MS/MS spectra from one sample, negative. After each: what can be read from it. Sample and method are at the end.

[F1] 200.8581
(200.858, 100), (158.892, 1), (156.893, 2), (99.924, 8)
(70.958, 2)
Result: Likely inorganic or metal-containing ion. (p = 0.65). Eluted at 2350 s. Energy setting: 21.5.

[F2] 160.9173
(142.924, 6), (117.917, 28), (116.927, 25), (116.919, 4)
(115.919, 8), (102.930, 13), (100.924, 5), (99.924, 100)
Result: Likely inorganic or metal-containing ion. (p = 0.80) The spectrum may be mixed. Eluted at 2350 s. Energy setting: 21.5.

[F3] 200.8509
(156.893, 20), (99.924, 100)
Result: Likely inorganic or metal-containing ion. A better scan would help confirm this. (p = 0.78) The spectrum may be mixed. Eluted at 2350 s. Energy setting: 21.5.

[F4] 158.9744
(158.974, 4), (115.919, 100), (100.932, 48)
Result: Likely inorganic or metal-containing ion. (p = 0.80). Eluted at 2350 s. Energy setting: 21.5.

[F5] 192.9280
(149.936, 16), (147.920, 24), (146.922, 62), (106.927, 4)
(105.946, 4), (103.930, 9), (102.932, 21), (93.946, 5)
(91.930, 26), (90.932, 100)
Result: Likely inorganic or metal-containing ion. (p = 0.80). Eluted at 2350 s. Energy setting: 21.5.

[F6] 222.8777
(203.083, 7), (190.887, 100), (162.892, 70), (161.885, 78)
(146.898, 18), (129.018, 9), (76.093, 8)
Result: Likely inorganic or metal-containing ion. (p = 0.80). Eluted at 2351 s. Energy setting: 21.5.

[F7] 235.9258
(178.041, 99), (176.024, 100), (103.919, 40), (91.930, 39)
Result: Likely inorganic or metal-containing ion. A better scan would help confirm this. (p = 0.78). Eluted at 2351 s. Energy setting: 21.5.

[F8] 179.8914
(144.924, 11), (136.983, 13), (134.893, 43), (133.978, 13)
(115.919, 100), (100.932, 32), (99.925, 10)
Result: Likely inorganic or metal-containing ion. (p = 0.80). Eluted at 2351 s. Energy setting: 21.5.

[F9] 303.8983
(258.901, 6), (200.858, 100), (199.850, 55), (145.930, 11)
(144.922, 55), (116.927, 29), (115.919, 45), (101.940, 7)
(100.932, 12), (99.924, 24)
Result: Likely inorganic or metal-containing ion. (p = 0.80). Eluted at 2351 s. Energy setting: 21.5.

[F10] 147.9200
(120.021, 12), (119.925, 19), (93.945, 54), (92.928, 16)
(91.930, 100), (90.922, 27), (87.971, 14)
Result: Likely inorganic or metal-containing ion. (p = 0.80). Eluted at 2352 s. Energy setting: 21.5.

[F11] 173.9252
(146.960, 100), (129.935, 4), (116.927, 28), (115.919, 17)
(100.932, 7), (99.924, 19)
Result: Likely inorganic or metal-containing ion. (p = 0.80). Eluted at 2352 s. Energy setting: 21.5.

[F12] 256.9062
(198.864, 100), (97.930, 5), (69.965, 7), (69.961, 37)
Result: Likely inorganic or metal-containing ion. A better scan would help confirm this. (p = 0.78). Eluted at 2352 s. Energy setting: 21.5.

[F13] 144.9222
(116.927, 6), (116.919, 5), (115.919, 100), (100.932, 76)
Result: Likely inorganic or metal-containing ion. (p = 0.80). Eluted at 2353 s. Energy setting: 21.5.

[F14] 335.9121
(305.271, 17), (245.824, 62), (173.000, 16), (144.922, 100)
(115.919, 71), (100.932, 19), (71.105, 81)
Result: Likely inorganic or metal-containing ion. (p = 0.80). Eluted at 2354 s. Energy setting: 21.5.

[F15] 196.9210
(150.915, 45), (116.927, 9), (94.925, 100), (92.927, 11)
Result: Likely inorganic or metal-containing ion. (p = 0.80). Eluted at 2355 s. Energy setting: 21.5.

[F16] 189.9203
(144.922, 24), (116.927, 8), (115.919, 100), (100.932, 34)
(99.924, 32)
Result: Likely inorganic or metal-containing ion. (p = 0.80). Eluted at 2355 s. Energy setting: 21.5.

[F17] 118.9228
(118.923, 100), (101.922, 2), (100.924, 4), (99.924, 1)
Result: Likely inorganic or metal-containing ion. (p = 0.80). Eluted at 2356 s. Energy setting: 21.5.

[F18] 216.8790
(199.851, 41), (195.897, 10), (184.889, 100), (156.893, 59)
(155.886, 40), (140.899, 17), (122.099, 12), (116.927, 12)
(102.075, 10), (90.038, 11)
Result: Likely inorganic or metal-containing ion. (p = 0.80). Eluted at 2356 s. Energy setting: 21.5.

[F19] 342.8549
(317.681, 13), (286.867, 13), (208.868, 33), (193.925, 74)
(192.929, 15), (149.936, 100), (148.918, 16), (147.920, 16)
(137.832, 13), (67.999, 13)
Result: Likely inorganic or metal-containing ion. (p = 0.80). Eluted at 2357 s. Energy setting: 21.5.

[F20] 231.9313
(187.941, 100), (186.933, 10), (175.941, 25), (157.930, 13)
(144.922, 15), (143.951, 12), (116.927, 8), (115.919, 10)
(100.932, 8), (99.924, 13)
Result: Likely inorganic or metal-containing ion. (p = 0.80). Eluted at 2357 s. Energy setting: 21.5.

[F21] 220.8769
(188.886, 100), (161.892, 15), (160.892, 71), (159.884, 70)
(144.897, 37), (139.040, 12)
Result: Likely inorganic or metal-containing ion. (p = 0.80). Eluted at 2357 s. Energy setting: 21.5.

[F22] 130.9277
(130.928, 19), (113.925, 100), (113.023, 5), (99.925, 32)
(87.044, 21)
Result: Likely inorganic or metal-containing ion. (p = 0.80). Eluted at 2358 s. Energy setting: 21.5.

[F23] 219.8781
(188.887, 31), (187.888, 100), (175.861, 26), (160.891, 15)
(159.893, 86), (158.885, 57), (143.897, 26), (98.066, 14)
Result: Likely inorganic or metal-containing ion. (p = 0.80). Eluted at 2358 s. Energy setting: 21.5.

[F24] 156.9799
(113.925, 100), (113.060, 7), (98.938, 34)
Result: Likely inorganic or metal-containing ion. (p = 0.80). Eluted at 2358 s. Energy setting: 21.5.

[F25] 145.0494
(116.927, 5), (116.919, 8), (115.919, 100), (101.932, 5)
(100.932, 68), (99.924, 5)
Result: Likely inorganic or metal-containing ion. (p = 0.80) The spectrum may be mixed. Eluted at 2358 s. Energy setting: 21.5.

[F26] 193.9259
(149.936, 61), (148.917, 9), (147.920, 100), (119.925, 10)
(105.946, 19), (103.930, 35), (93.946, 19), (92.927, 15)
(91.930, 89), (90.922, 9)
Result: Likely inorganic or metal-containing ion. (p = 0.80). Eluted at 2359 s. Energy setting: 21.5.

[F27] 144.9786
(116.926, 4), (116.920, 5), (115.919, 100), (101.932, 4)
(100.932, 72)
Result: Likely inorganic or metal-containing ion. (p = 0.80) The spectrum may be mixed. Eluted at 2359 s. Energy setting: 21.5.

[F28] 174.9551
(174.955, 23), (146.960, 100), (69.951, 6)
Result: Likely inorganic or metal-containing ion. A better scan would help confirm this. (p = 0.78). Eluted at 2360 s. Energy setting: 21.5.

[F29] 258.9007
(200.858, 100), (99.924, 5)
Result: Likely inorganic or metal-containing ion. A better scan would help confirm this. (p = 0.78). Eluted at 2360 s. Energy setting: 21.5.

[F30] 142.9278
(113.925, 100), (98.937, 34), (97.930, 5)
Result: Likely inorganic or metal-containing ion. A better scan would help confirm this. (p = 0.78). Eluted at 2360 s. Energy setting: 21.5.

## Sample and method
Organism or sample type: Solanum lycopersicum
Instrument: Thermo Q Exactive Plus Orbitrap
This injection: extract: isopropanol/chloroform/methanol lipid extraction; method: C30 reversed phase, negative mode; strain: Moneymaker; treatment: hypoxia (48 h waterlogging); material: roots; chromatography: Reversed phase; Thermo Accucore C30 (150 x 2.1mm,2.6um)
Project: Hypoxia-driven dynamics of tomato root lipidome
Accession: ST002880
